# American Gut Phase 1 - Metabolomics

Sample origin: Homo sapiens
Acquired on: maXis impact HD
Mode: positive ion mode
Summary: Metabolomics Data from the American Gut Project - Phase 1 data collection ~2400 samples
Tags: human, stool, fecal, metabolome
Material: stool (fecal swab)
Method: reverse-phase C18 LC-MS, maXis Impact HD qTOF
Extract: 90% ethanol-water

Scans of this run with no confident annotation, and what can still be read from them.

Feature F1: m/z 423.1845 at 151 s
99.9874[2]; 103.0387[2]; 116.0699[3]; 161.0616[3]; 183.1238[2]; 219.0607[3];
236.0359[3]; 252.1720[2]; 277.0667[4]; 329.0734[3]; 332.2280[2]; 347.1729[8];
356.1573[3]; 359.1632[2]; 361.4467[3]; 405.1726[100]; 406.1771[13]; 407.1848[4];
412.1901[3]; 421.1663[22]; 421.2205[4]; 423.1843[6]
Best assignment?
Formula candidates: C23H24FN4O3+ (score 0.12, explains 69%). Mass differences fit H2O to 405.1726.

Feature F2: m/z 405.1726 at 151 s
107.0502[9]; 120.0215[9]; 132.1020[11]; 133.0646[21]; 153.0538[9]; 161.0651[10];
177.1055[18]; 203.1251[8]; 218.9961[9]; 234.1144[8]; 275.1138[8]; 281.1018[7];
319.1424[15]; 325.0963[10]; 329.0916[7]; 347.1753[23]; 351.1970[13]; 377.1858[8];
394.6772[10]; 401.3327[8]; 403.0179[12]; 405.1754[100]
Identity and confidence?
Small ions: 132.1020 C6H14NO2+.

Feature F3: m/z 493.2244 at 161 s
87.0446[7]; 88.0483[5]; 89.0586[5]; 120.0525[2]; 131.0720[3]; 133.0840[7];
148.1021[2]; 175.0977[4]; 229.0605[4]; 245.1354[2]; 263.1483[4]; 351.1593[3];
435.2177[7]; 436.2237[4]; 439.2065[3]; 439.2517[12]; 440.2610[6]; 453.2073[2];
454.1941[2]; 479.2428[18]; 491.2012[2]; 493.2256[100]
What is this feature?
Small ions: 89.0586 C4H9O2+, 87.0446 C4H7O2+.

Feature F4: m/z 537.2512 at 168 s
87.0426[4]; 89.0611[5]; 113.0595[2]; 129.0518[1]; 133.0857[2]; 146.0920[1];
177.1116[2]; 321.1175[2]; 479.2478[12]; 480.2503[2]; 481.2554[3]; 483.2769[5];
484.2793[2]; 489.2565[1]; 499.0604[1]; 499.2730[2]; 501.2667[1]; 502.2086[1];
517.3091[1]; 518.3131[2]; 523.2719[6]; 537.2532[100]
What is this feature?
Small ions: 113.0595 C6H9O2+.

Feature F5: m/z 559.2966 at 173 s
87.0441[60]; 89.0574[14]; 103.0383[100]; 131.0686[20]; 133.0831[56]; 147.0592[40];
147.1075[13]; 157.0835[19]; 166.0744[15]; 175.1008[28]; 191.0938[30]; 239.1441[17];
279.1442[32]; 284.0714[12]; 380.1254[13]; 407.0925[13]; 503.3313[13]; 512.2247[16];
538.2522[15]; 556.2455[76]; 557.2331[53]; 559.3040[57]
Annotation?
Small ions: 103.0383 C4H7O3+, 87.0441 C4H7O2+.

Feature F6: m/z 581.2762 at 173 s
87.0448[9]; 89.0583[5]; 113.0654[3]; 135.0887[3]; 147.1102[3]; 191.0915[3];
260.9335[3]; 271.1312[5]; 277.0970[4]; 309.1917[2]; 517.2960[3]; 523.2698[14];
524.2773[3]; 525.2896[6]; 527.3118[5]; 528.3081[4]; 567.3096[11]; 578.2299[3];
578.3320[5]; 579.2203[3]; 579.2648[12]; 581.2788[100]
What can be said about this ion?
Small ions: 87.0448 C4H7O2+.

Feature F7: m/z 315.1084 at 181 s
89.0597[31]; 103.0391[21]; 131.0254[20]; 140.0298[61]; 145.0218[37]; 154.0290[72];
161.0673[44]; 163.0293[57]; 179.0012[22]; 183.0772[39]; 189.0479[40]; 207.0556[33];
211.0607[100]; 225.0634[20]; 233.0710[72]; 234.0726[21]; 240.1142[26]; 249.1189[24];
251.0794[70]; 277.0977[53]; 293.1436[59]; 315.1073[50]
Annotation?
Small ions: 103.0391 C4H7O3+, 89.0597 C4H9O2+.

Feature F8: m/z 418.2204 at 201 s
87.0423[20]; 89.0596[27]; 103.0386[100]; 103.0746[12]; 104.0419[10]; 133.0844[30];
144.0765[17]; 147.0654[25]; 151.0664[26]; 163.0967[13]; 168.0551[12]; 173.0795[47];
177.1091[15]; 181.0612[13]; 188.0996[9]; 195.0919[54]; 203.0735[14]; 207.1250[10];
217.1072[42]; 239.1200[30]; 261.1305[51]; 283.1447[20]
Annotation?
Small ions: 103.0386 C4H7O3+, 89.0596 C4H9O2+.

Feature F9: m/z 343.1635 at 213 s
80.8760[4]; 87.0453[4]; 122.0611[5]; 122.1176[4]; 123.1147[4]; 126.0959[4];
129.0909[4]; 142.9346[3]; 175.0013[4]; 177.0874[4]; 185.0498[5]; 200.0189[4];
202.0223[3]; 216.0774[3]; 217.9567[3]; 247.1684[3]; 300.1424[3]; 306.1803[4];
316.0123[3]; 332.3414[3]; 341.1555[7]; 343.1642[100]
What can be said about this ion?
Best ion formula, uncertain: C17H24N2NaO4+. Another ion of the same compound would help confirm this.

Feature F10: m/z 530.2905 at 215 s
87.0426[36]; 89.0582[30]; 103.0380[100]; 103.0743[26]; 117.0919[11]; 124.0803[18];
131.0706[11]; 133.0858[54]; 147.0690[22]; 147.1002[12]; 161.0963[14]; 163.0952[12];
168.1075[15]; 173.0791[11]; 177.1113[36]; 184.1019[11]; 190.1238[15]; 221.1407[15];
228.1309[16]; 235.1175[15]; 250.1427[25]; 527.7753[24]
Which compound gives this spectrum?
Small ions: 133.0858 C6H13O3+, 131.0706 C6H11O3+, 103.0380 C4H7O3+.

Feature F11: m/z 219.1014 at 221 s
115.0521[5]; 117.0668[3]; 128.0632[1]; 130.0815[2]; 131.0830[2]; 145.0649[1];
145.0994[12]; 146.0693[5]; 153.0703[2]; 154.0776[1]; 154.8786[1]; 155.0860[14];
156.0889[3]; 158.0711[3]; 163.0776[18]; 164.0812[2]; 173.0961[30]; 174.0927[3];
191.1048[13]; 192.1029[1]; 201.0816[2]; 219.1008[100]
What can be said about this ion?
The ion is C13H15O3+. This scan alone may not settle the call.

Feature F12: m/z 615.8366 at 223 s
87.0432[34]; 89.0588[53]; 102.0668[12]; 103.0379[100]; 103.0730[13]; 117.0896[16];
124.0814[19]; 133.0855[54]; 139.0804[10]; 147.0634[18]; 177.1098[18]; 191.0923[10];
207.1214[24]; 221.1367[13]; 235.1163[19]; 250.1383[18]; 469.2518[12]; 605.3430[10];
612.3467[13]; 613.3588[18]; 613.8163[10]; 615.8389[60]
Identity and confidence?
Small ions: 103.0379 C4H7O3+, 89.0588 C4H9O2+, 87.0432 C4H7O2+.

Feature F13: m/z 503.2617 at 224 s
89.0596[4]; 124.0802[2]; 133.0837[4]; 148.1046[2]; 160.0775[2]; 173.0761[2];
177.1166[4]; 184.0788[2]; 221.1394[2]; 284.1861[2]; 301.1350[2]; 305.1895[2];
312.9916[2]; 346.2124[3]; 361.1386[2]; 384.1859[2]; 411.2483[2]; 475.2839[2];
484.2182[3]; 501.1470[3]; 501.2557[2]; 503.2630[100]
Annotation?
Best ion formula, uncertain: C26H40NaO8+. This scan alone may not settle the call.

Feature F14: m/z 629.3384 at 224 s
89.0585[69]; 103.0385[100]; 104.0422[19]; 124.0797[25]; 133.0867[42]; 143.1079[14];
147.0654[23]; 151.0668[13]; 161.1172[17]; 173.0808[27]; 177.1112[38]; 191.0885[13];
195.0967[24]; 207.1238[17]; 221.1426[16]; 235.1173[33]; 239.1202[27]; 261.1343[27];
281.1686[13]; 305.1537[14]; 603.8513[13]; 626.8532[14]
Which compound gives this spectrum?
Small ions: 161.1172 C8H17O3+, 103.0385 C4H7O3+, 89.0585 C4H9O2+.

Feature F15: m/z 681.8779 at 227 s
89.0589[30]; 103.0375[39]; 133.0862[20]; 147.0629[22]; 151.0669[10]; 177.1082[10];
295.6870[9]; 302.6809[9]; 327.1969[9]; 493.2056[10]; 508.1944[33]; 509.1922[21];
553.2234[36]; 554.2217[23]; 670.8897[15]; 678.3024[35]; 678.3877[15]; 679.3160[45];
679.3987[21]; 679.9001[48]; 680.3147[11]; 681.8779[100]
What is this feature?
Small ions: 133.0862 C6H13O3+, 89.0589 C4H9O2+.

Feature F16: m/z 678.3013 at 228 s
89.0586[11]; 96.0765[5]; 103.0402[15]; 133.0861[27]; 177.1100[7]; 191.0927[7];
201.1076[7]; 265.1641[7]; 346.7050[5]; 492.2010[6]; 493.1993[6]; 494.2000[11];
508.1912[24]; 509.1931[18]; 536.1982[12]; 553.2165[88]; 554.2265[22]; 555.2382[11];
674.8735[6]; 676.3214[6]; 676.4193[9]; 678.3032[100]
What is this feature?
Small ions: 133.0861 C6H13O3+, 89.0586 C4H9O2+.

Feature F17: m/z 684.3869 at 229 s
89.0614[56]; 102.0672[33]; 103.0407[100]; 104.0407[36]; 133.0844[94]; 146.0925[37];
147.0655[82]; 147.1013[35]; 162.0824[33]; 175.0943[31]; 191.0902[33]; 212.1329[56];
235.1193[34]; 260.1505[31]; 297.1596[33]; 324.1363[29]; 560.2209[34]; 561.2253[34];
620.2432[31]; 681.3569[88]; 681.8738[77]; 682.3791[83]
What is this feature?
Small ions: 147.1013 C7H15O3+.

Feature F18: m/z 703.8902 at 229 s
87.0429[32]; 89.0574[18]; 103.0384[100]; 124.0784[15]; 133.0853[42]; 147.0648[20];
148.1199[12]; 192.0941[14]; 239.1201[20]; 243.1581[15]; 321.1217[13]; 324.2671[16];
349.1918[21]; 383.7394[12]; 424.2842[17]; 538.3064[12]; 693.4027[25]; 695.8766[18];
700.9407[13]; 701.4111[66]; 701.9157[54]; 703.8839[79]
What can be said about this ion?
Small ions: 103.0384 C4H7O3+, 87.0429 C4H7O2+.

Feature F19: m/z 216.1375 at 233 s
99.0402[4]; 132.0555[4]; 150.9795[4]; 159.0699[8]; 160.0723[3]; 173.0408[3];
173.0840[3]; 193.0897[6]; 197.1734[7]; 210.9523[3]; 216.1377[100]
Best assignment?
The ion is C14H18NO+. This scan alone may not settle the call.

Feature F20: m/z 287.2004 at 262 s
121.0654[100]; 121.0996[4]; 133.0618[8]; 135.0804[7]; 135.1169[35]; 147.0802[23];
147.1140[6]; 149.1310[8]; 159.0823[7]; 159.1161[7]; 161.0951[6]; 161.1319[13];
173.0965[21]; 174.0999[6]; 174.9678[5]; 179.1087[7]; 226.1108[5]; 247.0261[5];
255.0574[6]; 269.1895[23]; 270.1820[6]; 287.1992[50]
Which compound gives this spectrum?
The ion is C19H27O2+. This scan alone may not settle the call. Estimated probability 0.96.
Fragment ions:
  m/z 135.0804 C9H11O+ (C10H16O lost)
  m/z 135.1169 C10H15+ (C9H12O2 lost)
  m/z 147.0802 C10H11O+ (C9H16O lost)
  m/z 159.1161 C12H15+ (C7H12O2 lost)
  m/z 161.0951 C11H13O+ (C8H14O lost)
  m/z 161.1319 C12H17+ (C7H10O2 lost)
  m/z 173.0965 C12H13O+ (C7H14O lost)
  m/z 269.1895 C19H25O+ (H2O lost)
  m/z 287.1992 precursor

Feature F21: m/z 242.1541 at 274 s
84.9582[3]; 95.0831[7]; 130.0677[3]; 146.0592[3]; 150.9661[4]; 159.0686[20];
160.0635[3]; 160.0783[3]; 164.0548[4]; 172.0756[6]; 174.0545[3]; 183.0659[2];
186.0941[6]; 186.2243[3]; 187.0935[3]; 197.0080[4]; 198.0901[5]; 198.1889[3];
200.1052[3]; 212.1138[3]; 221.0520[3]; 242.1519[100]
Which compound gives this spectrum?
The ion is C16H20NO+.

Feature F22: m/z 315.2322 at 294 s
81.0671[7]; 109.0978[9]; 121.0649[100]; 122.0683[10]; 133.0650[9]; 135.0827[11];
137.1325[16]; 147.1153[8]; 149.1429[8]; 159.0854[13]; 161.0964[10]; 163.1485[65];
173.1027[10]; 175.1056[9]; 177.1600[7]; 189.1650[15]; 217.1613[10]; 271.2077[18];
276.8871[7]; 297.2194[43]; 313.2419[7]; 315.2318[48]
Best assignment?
C21H31O2+; most likely C21H30O2 as [M+H]+. No structure assigned. This scan alone may not settle the call. Estimated probability 0.76.
Fragment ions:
  m/z 121.0649 C8H9O+ (C13H22O lost)
  m/z 133.0650 C9H9O+ (C12H22O lost)
  m/z 137.1325 C10H17+ (C11H14O2 lost)
  m/z 161.0964 C11H13O+ (C10H18O lost)
  m/z 163.1485 C12H19+ (C9H12O2 lost)
  m/z 297.2194 C21H29O+ (H2O lost)
  m/z 315.2318 precursor
Ranked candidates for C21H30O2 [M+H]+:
  CCC1(O)CCC2C3CCC4=CC(=O)C=CC4(C)C3CCC21C, p=0.11
  CC1CC2C3CCC4=CC(=O)C=CC4(C)C3CCC2(C)C1(C)O, p=0.06
  CC1CC2(C)C(CCC2(C)O)C2CCC3=CC(=O)C=CC3(C)C12, p=0.05
  17beta-Hydroxy-7alpha,17-dimethylandrosta-1,4-dien-3-one, CC1CC2=CC(=O)C=CC2(C)C2CCC3(C)C(CCC3(C)O)C12, p=0.04
  other, p=0.74
